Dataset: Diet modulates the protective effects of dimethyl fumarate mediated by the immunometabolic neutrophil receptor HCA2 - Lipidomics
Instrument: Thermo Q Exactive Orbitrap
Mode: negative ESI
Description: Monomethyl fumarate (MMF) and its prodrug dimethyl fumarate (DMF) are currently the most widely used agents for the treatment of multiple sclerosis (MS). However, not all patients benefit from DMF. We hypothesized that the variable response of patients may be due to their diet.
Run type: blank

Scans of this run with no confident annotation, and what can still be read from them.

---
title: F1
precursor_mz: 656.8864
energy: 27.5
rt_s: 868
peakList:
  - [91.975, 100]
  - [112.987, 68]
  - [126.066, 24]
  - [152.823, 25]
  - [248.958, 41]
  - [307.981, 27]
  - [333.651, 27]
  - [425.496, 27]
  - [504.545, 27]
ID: Likely inorganic or metal-containing ion. Estimated probability 0.65.

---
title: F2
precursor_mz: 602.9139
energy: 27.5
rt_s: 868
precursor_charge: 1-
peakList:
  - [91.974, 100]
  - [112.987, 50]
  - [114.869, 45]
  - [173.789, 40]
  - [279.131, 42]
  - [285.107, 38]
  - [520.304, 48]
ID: Likely inorganic or metal-containing ion. Estimated probability 0.65.

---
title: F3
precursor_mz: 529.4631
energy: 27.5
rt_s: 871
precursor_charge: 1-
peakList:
  - [91.974, 1]
  - [269.285, 1, "C18H37O-"]
  - [311.296, 1, "C20H39O2-"]
  - [529.463, 100, "precursor"]
ID: Tentative composition C35H61O3-. Estimated probability 0.71.
Candidates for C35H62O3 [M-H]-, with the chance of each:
  Irganox 1076, CCCCCCCCCCCCCCCCCCOC(=O)CCc1cc(C(C)(C)C)c(O)c(C(C)(C)C)c1 (0.26)
  octadecyl 3-(2,6-ditert-butyl-4-hydroxyphenyl)propanoate, CCCCCCCCCCCCCCCCCCOC(=O)CCc1c(C(C)(C)C)cc(O)cc1C(C)(C)C (0.10)
  octadecyl 3-(2,3-ditert-butyl-4-hydroxyphenyl)propanoate, CCCCCCCCCCCCCCCCCCOC(=O)CCc1ccc(O)c(C(C)(C)C)c1C(C)(C)C (0.07)
  CCCCCCCCCCCC(CCCCCC)OC(=O)CCc1cc(C(C)(C)C)c(O)c(C(C)(C)C)c1 (0.04)
  octadecyl 3-(2,5-ditert-butyl-4-hydroxyphenyl)propanoate, CCCCCCCCCCCCCCCCCCOC(=O)CCc1cc(C(C)(C)C)c(O)cc1C(C)(C)C (0.04)
  other (0.49)

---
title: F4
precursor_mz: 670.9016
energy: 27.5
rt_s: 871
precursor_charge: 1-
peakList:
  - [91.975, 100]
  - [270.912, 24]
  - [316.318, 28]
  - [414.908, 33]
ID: Likely inorganic or metal-containing ion. Estimated probability 0.65.

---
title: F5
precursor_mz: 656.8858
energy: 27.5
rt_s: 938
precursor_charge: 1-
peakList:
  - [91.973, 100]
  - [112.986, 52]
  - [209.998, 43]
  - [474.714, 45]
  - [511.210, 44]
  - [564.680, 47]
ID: Likely inorganic or metal-containing ion. Estimated probability 0.65.

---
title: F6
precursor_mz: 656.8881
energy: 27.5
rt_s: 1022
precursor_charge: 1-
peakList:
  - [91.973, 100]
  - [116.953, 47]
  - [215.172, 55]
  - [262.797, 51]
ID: Likely inorganic or metal-containing ion. Estimated probability 0.65.

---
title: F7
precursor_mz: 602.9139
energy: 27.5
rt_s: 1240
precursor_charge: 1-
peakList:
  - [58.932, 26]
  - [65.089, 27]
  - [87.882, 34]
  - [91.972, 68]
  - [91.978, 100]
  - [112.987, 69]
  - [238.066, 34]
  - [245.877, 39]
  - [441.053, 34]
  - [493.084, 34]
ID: Likely inorganic or metal-containing ion. Estimated probability 0.65.

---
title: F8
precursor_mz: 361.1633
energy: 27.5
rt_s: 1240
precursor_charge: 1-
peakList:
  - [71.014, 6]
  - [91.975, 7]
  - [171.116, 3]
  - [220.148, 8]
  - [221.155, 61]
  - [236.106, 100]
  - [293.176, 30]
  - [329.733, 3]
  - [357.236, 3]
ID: Ranked ion formulas (unconfirmed): C20H25O6-, score 0.35.
